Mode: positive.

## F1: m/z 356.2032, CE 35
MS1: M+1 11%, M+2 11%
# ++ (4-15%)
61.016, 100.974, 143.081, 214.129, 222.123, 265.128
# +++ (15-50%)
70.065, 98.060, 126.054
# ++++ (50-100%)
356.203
No annotation. RT 9.5 min.

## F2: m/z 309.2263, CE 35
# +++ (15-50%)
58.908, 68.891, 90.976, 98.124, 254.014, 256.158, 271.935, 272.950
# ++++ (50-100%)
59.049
Ion formula probably C15H33O6+. A better scan would help confirm this. Much of the strong signal is not assigned to this ion. The spectrum may be mixed. RT 9.4 min.

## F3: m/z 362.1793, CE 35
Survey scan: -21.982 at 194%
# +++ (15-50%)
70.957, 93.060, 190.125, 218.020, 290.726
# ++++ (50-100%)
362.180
Ion formula probably C15H25N5NaO4+. A better scan would help confirm this. RT 9.3 min.

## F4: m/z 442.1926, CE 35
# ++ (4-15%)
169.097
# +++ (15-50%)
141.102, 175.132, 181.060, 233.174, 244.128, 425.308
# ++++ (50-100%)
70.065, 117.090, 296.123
Reads as metal adduct ion. The spectrum may be mixed. RT 9.4 min.

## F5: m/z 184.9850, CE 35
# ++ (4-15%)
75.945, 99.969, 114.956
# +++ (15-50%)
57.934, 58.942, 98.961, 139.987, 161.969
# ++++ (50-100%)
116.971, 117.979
Reads as inorganic or metal-containing ion. RT 9.3 min.

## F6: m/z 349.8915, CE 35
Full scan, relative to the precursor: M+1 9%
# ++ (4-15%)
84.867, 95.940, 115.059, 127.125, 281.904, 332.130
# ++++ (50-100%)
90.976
Reads as inorganic or metal-containing ion. RT 9.3 min.

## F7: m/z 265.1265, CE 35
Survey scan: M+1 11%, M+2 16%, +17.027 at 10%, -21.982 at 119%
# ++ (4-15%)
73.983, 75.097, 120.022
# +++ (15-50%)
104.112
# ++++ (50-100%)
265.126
The ion is C10H18N4NaO3+. This ion alone may not settle the call. RT 9.4 min.

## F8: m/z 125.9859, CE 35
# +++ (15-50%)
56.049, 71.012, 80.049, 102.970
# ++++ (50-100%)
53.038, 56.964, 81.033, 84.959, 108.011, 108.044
No confident match or formula. The spectrum may be mixed. RT 9.4 min.

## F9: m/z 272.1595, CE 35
# +++ (15-50%)
65.032, 70.065 [C4H8N+], 72.080 [C4H10N+], 86.060 [C4H8NO+ (loss of C8H14N2O3)], 87.015, 91.079, 92.087, 174.811
# ++++ (50-100%)
116.070 [C5H10NO2+ (loss of C7H12N2O2)], 173.091 [C7H13N2O3+ (loss of C5H9NO)]
Ion C12H22N3O4+, likely [M+H]+ of C12H21N3O4; structure open. A better scan would help confirm this. RT 9.5 min.
Candidates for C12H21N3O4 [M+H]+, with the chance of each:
- Val-Gly-Pro, CC(C)C(N)C(=O)NCC(=O)N1CCCC1C(=O)O 35%
- other 65%

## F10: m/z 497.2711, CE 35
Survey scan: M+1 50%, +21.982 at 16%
# +++ (15-50%)
78.986, 226.118 [C10H16N3O3+], 316.897
# ++++ (50-100%)
70.065 [C4H8N+], 497.272 [C22H37N6O7+ (precursor)]
Ion C22H37N6O7+, likely [M+H]+ of C22H36N6O7; structure open. Likely class: Polypeptides. A better scan would help confirm this. RT 9.4 min.

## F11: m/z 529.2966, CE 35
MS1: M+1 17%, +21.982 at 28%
# +++ (15-50%)
108.022, 127.005, 138.042 [C6H6N2O2+•], 165.174, 171.112 [C8H15N2O2+], 333.972
# ++++ (50-100%)
143.117 [C7H15N2O+], 173.092 [C7H13N2O3+], 240.134 [C11H18N3O3+], 339.201
Ion C23H41N6O8+, likely [M+H]+ of C23H40N6O8; structure open. A better scan would help confirm this. RT 9.4 min.

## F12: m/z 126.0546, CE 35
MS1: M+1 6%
# ++ (4-15%)
53.038 [C4H5+ (loss of C2H3NO2)], 56.049 [C3H6N+ (loss of C3H2O2)], 71.012 [C3H3O2+ (loss of C3H5N)], 80.049 [C5H6N+ (loss of CH2O2)], 81.033 [C5H5O+ (loss of CH3NO)], 102.970, 108.044 [C6H6NO+ (loss of H2O)]
# +++ (15-50%)
56.964, 84.959
# ++++ (50-100%)
126.054 [C6H8NO2+ (precursor)]
The ion is C6H8NO2+. Possibly formed in the source. RT 9.3 min.

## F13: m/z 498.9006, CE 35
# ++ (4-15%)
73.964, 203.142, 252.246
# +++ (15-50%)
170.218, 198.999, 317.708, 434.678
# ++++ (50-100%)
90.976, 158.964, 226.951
Reads as salt cluster ion (C7H3O10F6Na6+). RT 9.3 min.

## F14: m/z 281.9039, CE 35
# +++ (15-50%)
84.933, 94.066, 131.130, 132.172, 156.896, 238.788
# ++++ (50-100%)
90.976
Reads as inorganic or metal-containing ion. RT 9.3 min.

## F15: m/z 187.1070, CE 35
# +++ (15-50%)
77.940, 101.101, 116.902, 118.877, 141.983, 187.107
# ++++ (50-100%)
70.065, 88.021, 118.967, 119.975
Ion C8H15N2O3+, likely [M+H]+ of C8H14N2O3; structure open. Much of the strong signal is not assigned to this ion. The spectrum may be mixed. RT 9.4 min.

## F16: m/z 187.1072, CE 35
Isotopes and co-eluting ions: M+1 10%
# ++ (4-15%)
88.021, 118.967, 119.975, 141.983, 187.107 [C8H15N2O3+ (precursor)]
# ++++ (50-100%)
70.065 [C4H8N+ (loss of C4H7NO3)]
Ion C8H15N2O3+, likely [M+H]+ of C8H14N2O3; structure open. A better scan would help confirm this. RT 9.3 min.
Candidates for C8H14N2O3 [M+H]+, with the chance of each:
- Alanyl-proline, CC(N)C(=O)N1CCCC1C(=O)O 20%
- H-pro-ala-oh, CC(NC(=O)C1CCCN1)C(=O)O 6%
- other 74%

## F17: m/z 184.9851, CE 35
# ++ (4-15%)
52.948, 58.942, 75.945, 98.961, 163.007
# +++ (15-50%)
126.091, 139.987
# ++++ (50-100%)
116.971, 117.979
Reads as inorganic or metal-containing ion. RT 9.4 min.

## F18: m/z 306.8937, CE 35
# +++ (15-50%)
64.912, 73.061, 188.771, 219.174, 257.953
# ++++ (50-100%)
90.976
Reads as inorganic or metal-containing ion. RT 9.4 min.

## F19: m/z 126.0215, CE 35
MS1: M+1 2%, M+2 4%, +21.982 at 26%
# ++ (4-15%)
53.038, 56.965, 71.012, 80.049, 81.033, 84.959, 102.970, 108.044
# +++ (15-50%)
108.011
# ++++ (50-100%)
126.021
Likely Taurine, NCCS(=O)(=O)O (C2H7NO3S, [M+H]+). RT 9.4 min.

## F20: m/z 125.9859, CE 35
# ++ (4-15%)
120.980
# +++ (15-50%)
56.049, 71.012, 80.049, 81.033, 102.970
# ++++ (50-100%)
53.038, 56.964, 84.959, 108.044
No annotation. The spectrum may be mixed. RT 9.3 min.

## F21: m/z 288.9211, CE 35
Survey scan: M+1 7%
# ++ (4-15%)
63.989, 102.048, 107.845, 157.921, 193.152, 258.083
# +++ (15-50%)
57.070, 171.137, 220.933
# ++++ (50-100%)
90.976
Unknown. RT 9.3 min.

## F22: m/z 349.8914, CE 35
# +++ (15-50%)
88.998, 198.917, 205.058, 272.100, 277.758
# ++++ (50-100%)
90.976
Reads as inorganic or metal-containing ion. A better scan would help confirm this. RT 9.4 min.

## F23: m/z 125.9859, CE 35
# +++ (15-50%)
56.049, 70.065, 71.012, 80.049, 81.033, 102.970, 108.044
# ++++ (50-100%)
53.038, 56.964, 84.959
Unknown. The spectrum may be mixed. RT 9.4 min.

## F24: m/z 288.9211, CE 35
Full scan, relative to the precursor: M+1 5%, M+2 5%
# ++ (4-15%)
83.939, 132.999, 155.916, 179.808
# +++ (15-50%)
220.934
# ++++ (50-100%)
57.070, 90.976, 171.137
No annotation. RT 9.4 min.

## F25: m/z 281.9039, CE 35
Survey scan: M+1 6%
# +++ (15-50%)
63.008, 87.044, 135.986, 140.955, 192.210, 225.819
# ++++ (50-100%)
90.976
Reads as inorganic or metal-containing ion. RT 9.4 min.

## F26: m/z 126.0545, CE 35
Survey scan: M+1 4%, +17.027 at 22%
# ++ (4-15%)
53.038 [C4H5+ (loss of C2H3NO2)], 56.049 [C3H6N+ (loss of C3H2O2)], 56.964, 71.012 [C3H3O2+ (loss of C3H5N)], 80.049 [C5H6N+ (loss of CH2O2)], 81.033 [C5H5O+ (loss of CH3NO)], 102.970, 108.044 [C6H6NO+ (loss of H2O)]
# +++ (15-50%)
84.959
# ++++ (50-100%)
126.054 [C6H8NO2+ (precursor)]
Ion C6H8NO2+, likely [M+H]+ of C6H7NO2; structure open. RT 9.4 min.
Candidates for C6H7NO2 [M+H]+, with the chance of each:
- 7-methyl-4H-1,4-oxazepin-5-one, CC1=CC(=O)NC=CO1 9%
- 2-methyl-4H-1,4-oxazepin-5-one, CC1=CNC(=O)C=CO1 6%
- Cc1occc(=O)c1N (in silico) 4%
- 2-methyl-1,4-oxazepin-6-ol, CC1=CN=CC(O)=CO1 3%
- Cc1c(N)occc1=O (in silico) 3%
- other 75%

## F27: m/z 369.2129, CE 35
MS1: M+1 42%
# +++ (15-50%)
61.977, 101.999, 176.069 [C10H10NO2+ (loss of C7H19N3O3)], 182.069 [C8H10N2O3+•], 264.271
# ++++ (50-100%)
70.065 [C4H8N+], 116.070 [C5H10NO2+], 164.920, 169.133 [C9H17N2O+], 173.091 [C7H13N2O3+ (loss of C10H16N2O2)]
[M+H]+ of C17H28N4O5; a weak lead is Pro-Val-Gly-Pro, CC(C)C(NC(=O)C1CCCN1)C(=O)NCC(=O)N1CCCC1C(=O)O or something close to it. RT 9.3 min.
Candidates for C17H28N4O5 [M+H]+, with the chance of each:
- Pro-Val-Gly-Pro, CC(C)C(NC(=O)C1CCCN1)C(=O)NCC(=O)N1CCCC1C(=O)O 66%
- other 34%

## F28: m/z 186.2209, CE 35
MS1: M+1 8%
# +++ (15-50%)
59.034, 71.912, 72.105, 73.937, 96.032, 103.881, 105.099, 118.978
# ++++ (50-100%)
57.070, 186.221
The ion is C12H28N+. Much of the strong signal is not assigned to this ion. RT 9.3 min.

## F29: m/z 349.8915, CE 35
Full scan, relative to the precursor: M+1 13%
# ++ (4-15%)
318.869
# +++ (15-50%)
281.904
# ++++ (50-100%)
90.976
Reads as inorganic or metal-containing ion. A better scan would help confirm this. RT 9.4 min.

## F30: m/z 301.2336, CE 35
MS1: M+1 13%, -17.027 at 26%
# ++ (4-15%)
60.055, 145.116, 154.097 [C7H12N3O+ (loss of C6H17N3O)], 197.103
# +++ (15-50%)
112.086 [C5H10N3+ (loss of C8H19N3O2)], 164.920, 169.108 [C7H13N4O+ (loss of C6H16N2O)], 284.207 [C13H26N5O2+ (loss of NH3)]
# ++++ (50-100%)
70.065 [C4H8N+], 301.234 [C13H29N6O2+ (precursor)]
Ion C13H29N6O2+, likely [M+H]+ of C13H28N6O2; structure open. A better scan would help confirm this. RT 9.4 min.
Candidates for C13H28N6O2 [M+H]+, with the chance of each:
- CC(C)CCNC(=O)CNC(=O)C(N)CCCN=C(N)N (in silico) 8%
- CCC(C)CNC(=O)CNC(=O)C(N)CCCN=C(N)N (in silico) 7%
- other 85%

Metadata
Organism or sample type: Homo sapiens
Instrument: Obitrap ID-X Tribrid
This injection: method: HILIC, positive ESI, metabolomics; time: 2-10 days (fresh, pre-placement); decomposition stage: Fresh; clinical group: deceased body donor; material: tibial bone
Study: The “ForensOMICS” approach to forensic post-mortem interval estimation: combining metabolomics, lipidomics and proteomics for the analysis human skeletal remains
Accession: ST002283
